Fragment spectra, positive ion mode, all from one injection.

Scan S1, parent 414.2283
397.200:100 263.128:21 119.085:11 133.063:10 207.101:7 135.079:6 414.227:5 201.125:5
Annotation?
Precursor loses NH3 to 397.200. Assigned ions: 397.200 C24H29O5+, 263.128 C15H19O4+, 119.085 C9H11+. Ion C24H32NO5+, likely [M+NH4]+ of C24H28O5; structure open. Eluted at 72 s.

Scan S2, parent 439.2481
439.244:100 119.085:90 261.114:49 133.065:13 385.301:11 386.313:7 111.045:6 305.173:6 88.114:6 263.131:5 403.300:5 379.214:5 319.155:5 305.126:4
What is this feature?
Fragments with one fitting formula: 119.085 C9H11+, 111.045 C6H7O2+. Eluted at 65 s.

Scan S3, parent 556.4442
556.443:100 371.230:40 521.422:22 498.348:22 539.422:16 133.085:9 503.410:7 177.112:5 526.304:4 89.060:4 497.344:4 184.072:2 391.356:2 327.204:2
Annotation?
Tentative composition C28H62NO9+. This spectrum alone may not be enough to confirm it. Eluted at 94 s.

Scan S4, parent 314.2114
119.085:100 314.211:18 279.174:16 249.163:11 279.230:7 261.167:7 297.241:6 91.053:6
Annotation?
Precursor loses H2O + NH3 to 279.174. Assigned ions: 279.174 C20H23O+, 249.163 C19H21+, 119.085 C9H11+, 91.053 C7H7+. Ion C20H28NO2+, likely [M+NH4]+ of C20H24O2; structure open. Eluted at 77 s.

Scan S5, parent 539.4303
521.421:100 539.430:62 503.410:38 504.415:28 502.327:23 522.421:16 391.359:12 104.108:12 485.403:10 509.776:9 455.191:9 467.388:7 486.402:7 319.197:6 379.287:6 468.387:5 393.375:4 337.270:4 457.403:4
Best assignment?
Precursor loses H2O to 521.421. Main product ions: 521.421 C32H57O5+, 503.410 C32H55O4+, 391.359 C26H47O2+. Tentative composition C32H59O6+. Eluted at 87 s.

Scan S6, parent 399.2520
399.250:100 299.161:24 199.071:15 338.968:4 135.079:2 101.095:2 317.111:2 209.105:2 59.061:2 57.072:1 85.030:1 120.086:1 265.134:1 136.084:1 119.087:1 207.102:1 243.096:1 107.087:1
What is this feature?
Peaks explained: 299.161 C12H28O6P+, 101.095 C6H13O+. [M+H]+ of C18H39O7P, probably Tri(butoxyethyl)phosphate, CCCCOCCOP(=O)(OCCOCCCC)OCCOCCCC. Class: Organic phosphoric acids and derivatives. Eluted at 75 s.
Ranked candidates for C18H39O7P [M+H]+: Tri(butoxyethyl)phosphate, CCCCOCCOP(=O)(OCCOCCCC)OCCOCCCC (0.87); something else (0.13)

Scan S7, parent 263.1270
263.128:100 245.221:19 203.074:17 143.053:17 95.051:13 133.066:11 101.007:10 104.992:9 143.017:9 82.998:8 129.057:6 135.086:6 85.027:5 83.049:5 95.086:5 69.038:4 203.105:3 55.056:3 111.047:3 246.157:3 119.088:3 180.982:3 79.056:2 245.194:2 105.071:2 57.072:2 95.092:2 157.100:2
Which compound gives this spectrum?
Precursor loses C2H4O2 to 203.105. Tentative composition C15H19O4+. A better scan would help confirm this. Eluted at 69 s.

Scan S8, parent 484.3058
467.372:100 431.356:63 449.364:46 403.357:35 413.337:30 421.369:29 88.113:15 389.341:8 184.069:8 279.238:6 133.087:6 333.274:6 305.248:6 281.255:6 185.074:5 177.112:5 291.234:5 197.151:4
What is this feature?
Fragments with one fitting formula: 133.087 C6H13O3+, 88.113 C5H14N+. Eluted at 73 s.

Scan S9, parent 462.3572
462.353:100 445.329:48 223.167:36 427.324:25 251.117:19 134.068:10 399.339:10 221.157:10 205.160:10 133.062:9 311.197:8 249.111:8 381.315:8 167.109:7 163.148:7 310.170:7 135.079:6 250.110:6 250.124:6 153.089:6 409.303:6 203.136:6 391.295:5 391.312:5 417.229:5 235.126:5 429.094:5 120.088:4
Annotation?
Precursor loses NH3 to 445.329. Fragments with one fitting formula: 163.148 C12H19+. Eluted at 75 s.

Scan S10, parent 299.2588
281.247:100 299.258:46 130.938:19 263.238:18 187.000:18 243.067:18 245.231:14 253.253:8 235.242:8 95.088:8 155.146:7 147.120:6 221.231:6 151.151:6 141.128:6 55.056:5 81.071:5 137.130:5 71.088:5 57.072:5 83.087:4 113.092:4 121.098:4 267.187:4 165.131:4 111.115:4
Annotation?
Precursor loses H2O to 281.247, 2 H2O to 263.238. Ion C18H35O3+, likely [M+H]+ of C18H34O3; structure open. A better scan would help confirm this. Eluted at 67 s.
Ranked candidates for C18H34O3 [M+H]+: 10-Oxooctadecanoic acid, CCCCCCCCC(=O)CCCCCCCCC(=O)O (0.12); FA 18:1+1O, CCCCCCCCC1OC1CCCCCCCC(=O)O (0.09); 8-oxo-octadecanoic acid, CCCCCCCCCCC(=O)CCCCCCC(=O)O (0.04); 9-Oxooctadecanoic acid, CCCCCCCCCC(=O)CCCCCCCC(=O)O (0.04); something else (0.71)

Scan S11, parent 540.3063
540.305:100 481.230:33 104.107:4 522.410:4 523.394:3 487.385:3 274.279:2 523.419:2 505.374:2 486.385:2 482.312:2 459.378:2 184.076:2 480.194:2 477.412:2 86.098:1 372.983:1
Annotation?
Precursor loses C3H9N to 481.230. Tentative composition C26H48NNaO7P+. A better scan would help confirm this. Eluted at 70 s.

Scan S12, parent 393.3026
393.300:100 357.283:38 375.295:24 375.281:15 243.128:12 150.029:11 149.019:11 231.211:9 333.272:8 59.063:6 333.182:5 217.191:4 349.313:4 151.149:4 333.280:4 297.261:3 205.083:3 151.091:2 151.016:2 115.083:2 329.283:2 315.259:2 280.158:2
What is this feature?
Tentative composition C24H41O4+. A better scan would help confirm this. Eluted at 69 s.

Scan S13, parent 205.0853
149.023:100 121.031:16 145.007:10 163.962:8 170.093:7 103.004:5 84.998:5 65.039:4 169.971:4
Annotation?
Precursor loses C4H8 to 149.023. Ion C12H13O3+, likely [M+H]+ of C12H12O3; structure open. A better scan would help confirm this. Eluted at 66 s.
Ranked candidates for C12H14O4 [M+H-H2O]+: Diethyl phthalate, CCOC(=O)c1ccccc1C(=O)OCC (0.07); Monobutyl phthalate, CCCCOC(=O)c1ccccc1C(=O)O (0.03); something else (0.90)

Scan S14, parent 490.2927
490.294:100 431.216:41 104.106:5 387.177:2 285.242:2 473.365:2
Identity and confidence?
Precursor loses C3H9N to 431.216. Fragments with one fitting formula: 104.106 C5H14NO+. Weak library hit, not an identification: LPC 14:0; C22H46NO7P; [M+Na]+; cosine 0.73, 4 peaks. Eluted at 70 s.

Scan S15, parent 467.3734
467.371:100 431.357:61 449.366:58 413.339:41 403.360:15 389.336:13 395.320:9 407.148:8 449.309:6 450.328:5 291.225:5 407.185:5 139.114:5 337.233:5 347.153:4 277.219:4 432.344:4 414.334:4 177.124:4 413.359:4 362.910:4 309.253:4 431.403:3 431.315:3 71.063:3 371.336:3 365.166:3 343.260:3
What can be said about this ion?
Precursor loses 3 H2O to 413.339. Tentative composition C28H51O5+. A better scan would help confirm this. Eluted at 65 s.

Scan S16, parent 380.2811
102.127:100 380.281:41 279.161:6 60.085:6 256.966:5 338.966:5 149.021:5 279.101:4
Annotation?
Fragments with one fitting formula: 102.127 C6H16N+. Candidate ion formulas, none certain: C22H38NO4+ (score 0.24, explains 30%). Eluted at 72 s.

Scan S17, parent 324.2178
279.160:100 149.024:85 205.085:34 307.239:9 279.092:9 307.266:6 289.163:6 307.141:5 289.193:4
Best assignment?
Precursor loses C2H7N to 279.160. Candidate ion formulas, none certain: C18H30NO4+ (score 0.55, explains 39%). Assuming C18H30NO4+: peaks explained: 279.160 C16H23O4+, 149.024 C8H5O3+. Eluted at 89 s.

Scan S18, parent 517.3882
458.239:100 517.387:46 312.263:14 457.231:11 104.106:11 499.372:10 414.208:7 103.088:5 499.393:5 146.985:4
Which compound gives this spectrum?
Fragments with one fitting formula: 104.106 C5H14NO+, 103.088 C4H11N2O+. Eluted at 73 s.

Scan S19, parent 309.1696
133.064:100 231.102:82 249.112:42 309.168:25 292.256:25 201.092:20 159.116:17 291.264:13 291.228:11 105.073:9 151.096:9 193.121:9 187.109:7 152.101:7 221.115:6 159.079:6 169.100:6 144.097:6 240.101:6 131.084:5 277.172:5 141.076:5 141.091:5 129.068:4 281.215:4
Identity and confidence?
Tentative composition C17H25O5+. This spectrum alone may not be enough to confirm it. Eluted at 77 s.

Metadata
Run type: pooled QC
Method: positive mode QTOF
Data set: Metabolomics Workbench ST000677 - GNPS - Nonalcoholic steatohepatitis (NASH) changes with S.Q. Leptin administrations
